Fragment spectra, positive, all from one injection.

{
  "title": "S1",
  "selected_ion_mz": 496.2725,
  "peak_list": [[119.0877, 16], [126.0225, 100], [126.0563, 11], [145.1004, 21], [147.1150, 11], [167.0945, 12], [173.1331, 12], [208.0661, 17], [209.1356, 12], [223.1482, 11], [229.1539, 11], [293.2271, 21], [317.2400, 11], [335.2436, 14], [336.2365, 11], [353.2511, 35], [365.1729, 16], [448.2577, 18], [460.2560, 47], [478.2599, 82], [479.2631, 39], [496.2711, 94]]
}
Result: Low-mass fragments fit 173.1331 C13H17+, 126.0563 C6H8NO2+. Formula: undetermined. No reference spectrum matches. Retention 4.4 min.

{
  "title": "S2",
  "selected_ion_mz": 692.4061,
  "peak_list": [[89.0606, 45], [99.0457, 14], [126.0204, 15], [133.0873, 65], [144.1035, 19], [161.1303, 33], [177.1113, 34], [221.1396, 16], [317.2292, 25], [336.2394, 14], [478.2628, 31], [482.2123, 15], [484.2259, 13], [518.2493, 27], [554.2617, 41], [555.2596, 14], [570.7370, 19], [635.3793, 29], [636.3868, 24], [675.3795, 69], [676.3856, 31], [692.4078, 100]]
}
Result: Composition C30H62NO16+; not identified further. A better scan would help confirm this. Retention 4.4 min.

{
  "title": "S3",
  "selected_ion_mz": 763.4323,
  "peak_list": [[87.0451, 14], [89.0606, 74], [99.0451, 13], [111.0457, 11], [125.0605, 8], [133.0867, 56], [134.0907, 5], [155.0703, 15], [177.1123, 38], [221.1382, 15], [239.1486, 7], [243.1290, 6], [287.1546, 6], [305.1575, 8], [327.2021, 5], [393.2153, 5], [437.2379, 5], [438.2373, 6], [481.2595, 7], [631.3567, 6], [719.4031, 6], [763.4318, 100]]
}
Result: Low-mass fragments fit 133.0867 C6H13O3+, 125.0605 C7H9O2+, 99.0451 C5H7O2+, 89.0606 C4H9O2+, 87.0451 C4H7O2+. Formula: undetermined. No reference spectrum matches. Retention 4.6 min.

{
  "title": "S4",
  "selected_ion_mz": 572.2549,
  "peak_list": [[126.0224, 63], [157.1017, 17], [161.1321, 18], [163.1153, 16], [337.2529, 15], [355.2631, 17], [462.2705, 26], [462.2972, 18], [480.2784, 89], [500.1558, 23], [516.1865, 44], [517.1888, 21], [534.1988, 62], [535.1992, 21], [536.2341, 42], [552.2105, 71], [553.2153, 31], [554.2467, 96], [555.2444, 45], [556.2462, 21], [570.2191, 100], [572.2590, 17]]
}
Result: Neutral losses: H2O to 554.2467. Low-mass fragments fit 157.1017 C12H13+. Formula: undetermined. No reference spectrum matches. Retention 4.6 min.

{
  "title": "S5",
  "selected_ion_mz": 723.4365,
  "peak_list": [[87.0462, 17], [89.0611, 97, "C4H9O2+"], [126.0229, 25], [131.0708, 17, "C6H11O3+"], [133.0873, 100, "C6H13O3+"], [175.0952, 12], [177.1122, 35, "C8H17O4+"], [193.1577, 13], [208.1078, 13], [221.1384, 29, "C10H21O5+"], [242.1528, 14], [297.1937, 13, "C13H29O7+"], [338.2605, 14, "C24H34O+•"], [353.2220, 16], [481.2733, 31], [500.2081, 14], [520.2338, 13], [536.2384, 17], [678.3318, 19], [678.9741, 12], [721.3592, 12], [723.4396, 63, "C32H67O17+ (precursor)"]]
}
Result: Likely HO-PEG16-OH, OCCOCCOCCOCCOCCOCCOCCOCCOCCOCCOCCOCCOCCOCCOCCOCCO (C32H66O17, [M+H]+). Confidence 0.84. Retention 4.7 min.
Structure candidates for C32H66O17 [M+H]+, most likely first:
  HO-PEG16-OH, OCCOCCOCCOCCOCCOCCOCCOCCOCCOCCOCCOCCOCCOCCOCCOCCO, p=0.84
  none of these, p=0.16

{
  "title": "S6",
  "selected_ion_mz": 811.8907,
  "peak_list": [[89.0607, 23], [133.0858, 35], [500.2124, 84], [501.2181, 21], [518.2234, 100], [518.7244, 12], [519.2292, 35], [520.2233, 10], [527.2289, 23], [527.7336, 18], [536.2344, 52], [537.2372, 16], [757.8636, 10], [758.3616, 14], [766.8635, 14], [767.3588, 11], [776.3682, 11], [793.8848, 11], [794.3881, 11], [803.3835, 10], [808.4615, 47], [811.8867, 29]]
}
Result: Neutral losses: H2O to 793.8848, 3 H2O to 757.8636. Low-mass fragments fit 89.0607 C4H9O2+. Formula: undetermined. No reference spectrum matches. Retention 4.7 min.

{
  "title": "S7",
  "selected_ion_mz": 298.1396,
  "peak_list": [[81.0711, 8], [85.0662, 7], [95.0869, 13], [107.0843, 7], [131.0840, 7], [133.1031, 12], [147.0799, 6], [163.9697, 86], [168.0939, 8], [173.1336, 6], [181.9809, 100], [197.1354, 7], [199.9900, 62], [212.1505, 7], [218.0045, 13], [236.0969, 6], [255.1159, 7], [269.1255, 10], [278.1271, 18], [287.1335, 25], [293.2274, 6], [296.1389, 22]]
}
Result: Low-mass fragments fit 81.0711 C6H9+. Formula: undetermined. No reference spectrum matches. Retention 4.7 min.

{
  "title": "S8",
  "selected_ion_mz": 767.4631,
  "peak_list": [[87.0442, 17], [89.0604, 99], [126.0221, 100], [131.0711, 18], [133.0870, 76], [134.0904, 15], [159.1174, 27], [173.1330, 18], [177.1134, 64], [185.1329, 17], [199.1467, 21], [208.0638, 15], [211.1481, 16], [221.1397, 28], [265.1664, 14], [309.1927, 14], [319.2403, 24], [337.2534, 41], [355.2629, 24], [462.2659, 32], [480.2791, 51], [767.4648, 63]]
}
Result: Low-mass fragments fit 173.1330 C13H17+, 159.1174 C12H15+, 133.0870 C6H13O3+, 131.0711 C6H11O3+, 89.0604 C4H9O2+, 87.0442 C4H7O2+. Formula: undetermined. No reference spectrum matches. Retention 4.7 min.

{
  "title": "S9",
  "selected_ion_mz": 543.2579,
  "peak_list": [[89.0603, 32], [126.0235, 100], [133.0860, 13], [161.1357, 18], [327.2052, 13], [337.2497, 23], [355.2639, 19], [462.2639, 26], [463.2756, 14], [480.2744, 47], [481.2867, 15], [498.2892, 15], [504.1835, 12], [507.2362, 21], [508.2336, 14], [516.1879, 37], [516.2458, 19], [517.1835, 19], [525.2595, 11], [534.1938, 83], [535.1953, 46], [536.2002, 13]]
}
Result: Low-mass fragments fit 89.0603 C4H9O2+. Formula: undetermined. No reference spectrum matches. Retention 4.7 min.

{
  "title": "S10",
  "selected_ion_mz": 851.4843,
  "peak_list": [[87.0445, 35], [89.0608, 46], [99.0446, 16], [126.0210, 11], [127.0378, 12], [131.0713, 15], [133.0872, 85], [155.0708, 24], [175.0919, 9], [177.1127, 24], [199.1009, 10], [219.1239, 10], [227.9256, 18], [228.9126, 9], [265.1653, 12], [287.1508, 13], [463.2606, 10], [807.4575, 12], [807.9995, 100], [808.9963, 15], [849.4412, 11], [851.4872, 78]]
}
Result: Low-mass fragments fit 133.0872 C6H13O3+, 131.0713 C6H11O3+, 99.0446 C5H7O2+, 89.0608 C4H9O2+, 87.0445 C4H7O2+. Formula: undetermined. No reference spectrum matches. Retention 4.8 min.

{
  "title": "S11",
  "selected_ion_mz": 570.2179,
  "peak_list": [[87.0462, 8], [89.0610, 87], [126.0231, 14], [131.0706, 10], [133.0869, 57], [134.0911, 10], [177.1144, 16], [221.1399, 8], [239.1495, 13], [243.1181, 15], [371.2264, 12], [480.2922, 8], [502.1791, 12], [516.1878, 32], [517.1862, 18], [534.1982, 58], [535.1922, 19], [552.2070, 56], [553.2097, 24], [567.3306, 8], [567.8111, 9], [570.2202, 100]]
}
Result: Neutral losses: 2 H2O to 534.1982, 3 H2O to 516.1878. Low-mass fragments fit 133.0869 C6H13O3+, 89.0610 C4H9O2+. Formula: undetermined. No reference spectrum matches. Retention 4.8 min.

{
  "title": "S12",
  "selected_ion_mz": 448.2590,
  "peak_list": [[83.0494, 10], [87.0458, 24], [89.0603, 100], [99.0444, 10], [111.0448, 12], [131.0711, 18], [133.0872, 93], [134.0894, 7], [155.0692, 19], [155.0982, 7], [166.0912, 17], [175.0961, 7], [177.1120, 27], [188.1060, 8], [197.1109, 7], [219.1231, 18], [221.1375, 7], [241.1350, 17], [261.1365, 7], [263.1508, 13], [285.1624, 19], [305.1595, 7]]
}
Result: Low-mass fragments fit 133.0872 C6H13O3+, 131.0711 C6H11O3+, 111.0448 C6H7O2+, 89.0603 C4H9O2+. Formula: undetermined. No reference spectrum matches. Retention 4.8 min.

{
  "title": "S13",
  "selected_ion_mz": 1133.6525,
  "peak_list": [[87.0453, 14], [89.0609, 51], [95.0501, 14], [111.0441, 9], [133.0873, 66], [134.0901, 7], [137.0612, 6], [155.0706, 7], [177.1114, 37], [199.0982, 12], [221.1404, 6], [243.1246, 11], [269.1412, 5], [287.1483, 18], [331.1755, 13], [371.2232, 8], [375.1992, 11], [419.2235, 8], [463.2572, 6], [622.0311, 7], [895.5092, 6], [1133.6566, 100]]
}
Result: Low-mass fragments fit 137.0612 C8H9O2+, 133.0873 C6H13O3+, 95.0501 C6H7O+, 89.0609 C4H9O2+, 87.0453 C4H7O2+. Formula: undetermined. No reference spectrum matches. Retention 4.9 min.

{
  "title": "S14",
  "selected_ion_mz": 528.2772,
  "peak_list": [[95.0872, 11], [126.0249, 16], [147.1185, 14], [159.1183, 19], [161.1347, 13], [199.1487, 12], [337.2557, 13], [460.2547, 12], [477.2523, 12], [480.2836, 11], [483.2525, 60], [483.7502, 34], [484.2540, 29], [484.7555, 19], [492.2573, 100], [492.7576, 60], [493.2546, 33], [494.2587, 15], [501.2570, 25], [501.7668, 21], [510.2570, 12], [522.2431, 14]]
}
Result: Neutral losses: 2 H2O to 492.2573. Low-mass fragments fit 159.1183 C12H15+. Formula: undetermined. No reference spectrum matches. Retention 4.9 min.

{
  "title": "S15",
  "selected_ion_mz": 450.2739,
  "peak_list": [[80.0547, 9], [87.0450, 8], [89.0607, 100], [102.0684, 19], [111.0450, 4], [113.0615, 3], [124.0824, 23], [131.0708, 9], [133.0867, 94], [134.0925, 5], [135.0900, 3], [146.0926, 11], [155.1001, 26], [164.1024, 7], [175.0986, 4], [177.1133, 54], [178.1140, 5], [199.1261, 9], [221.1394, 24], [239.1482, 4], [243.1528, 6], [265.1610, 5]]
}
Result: Low-mass fragments fit 146.0926 C5H12N3O2+, 133.0867 C6H13O3+, 89.0607 C4H9O2+, 87.0450 C4H7O2+. Formula: undetermined. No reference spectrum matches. Retention 4.9 min.

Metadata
Organism or sample type: Mus musculus
Mass spectrometer: maXis 4G
Preparation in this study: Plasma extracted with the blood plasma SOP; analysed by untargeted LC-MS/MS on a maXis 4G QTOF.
Run details: group: germ-free mouse
Data set: Nobel twin study blood plasma
Keywords: blood, serum, twins, NAFLD, Cirrhosis
